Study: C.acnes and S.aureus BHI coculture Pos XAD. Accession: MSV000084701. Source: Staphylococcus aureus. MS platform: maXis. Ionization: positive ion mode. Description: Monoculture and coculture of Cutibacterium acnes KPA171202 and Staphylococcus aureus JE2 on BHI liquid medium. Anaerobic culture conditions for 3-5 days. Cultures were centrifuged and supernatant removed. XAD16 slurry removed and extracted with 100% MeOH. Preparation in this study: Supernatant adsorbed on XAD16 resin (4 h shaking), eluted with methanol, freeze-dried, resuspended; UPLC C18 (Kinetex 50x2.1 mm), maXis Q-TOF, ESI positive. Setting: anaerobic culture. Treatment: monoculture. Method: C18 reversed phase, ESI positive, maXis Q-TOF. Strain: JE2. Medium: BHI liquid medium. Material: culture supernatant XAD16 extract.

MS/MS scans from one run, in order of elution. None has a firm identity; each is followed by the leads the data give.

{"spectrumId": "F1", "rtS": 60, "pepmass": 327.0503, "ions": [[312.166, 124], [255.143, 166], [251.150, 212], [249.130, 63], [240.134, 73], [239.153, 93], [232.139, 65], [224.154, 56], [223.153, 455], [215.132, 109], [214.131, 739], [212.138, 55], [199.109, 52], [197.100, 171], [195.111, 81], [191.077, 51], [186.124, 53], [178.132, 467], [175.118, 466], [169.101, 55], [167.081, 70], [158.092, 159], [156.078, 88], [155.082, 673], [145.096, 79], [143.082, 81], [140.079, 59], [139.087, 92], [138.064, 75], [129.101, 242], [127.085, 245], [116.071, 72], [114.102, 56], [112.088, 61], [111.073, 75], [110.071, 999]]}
Fragments with one fitting formula: 116.071 C5H10NO2+. Formula: undetermined. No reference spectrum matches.

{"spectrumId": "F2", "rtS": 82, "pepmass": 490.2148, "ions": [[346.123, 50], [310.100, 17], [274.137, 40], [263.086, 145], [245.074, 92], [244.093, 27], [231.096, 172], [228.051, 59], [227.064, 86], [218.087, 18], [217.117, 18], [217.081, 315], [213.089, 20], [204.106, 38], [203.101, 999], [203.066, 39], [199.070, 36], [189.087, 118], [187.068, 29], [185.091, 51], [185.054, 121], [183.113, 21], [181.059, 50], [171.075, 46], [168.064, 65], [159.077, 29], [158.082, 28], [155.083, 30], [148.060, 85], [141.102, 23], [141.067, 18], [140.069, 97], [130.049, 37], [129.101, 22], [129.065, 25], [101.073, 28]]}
Tentative composition C19H32N5O10+. Estimated probability 0.69.
Peak formulas, by exact mass: m/z 140.069 C7H10NO2+; m/z 148.060 C5H10NO4+; m/z 168.064 C8H10NO3+; m/z 171.075 C7H11N2O3+; m/z 185.054 C7H9N2O4+; m/z 185.091 C8H13N2O3+; m/z 189.087 C7H13N2O4+; m/z 203.101 C8H15N2O4+; m/z 217.081 C8H13N2O5+; m/z 228.051 C10H6N5O2+; m/z 263.086 C9H15N2O7+; m/z 346.123 C13H20N3O8+

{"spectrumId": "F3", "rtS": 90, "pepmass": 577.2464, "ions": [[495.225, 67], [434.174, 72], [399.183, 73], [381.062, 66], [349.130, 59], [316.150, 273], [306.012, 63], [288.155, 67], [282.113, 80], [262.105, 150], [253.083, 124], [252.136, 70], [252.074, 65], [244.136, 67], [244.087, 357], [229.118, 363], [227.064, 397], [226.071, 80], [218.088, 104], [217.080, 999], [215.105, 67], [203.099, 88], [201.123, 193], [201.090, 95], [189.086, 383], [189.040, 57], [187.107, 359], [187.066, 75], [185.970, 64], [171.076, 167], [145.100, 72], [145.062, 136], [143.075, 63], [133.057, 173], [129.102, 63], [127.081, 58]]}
C22H37N6O12+; most likely C22H36N6O12 as [M+H]+. No structure assigned. Estimated probability 0.86.
Peak formulas, by exact mass: m/z 129.102 C6H13N2O+; m/z 171.076 C7H11N2O3+; m/z 187.107 C8H15N2O3+; m/z 189.040 C8H5N4O2+; m/z 189.086 C7H13N2O4+; m/z 201.090 C13H13O2+; m/z 201.123 C9H17N2O3+; m/z 218.088 C6H12N5O4+; m/z 253.083 C12H9N6O+; m/z 282.113 C17H16NO3+; m/z 288.155 C12H22N3O5+; m/z 316.150 C13H22N3O6+; m/z 349.130 C7H21N6O10+; m/z 381.062 C9H13N6O11+; m/z 495.225 C19H35N4O11+ loss of C3H2N2O
